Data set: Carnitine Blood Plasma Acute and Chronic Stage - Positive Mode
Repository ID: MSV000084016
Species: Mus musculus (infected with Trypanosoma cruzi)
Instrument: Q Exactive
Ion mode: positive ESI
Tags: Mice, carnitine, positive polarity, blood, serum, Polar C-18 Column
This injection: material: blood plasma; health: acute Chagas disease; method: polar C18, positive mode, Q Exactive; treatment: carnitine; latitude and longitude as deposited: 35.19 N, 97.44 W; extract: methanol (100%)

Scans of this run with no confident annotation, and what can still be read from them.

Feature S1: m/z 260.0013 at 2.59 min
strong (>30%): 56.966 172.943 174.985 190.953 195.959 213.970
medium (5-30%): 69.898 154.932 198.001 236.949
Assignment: Likely inorganic or metal-containing ion. Confidence 0.80.

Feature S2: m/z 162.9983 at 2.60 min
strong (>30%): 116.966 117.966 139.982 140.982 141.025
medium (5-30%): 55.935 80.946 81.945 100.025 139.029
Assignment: Likely inorganic or metal-containing ion. A better scan would help confirm this. Confidence 0.78.

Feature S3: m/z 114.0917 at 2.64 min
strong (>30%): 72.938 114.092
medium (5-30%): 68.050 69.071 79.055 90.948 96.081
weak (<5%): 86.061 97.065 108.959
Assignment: Likely formula C6H11NO ([M+H]+, ion C6H12NO+).
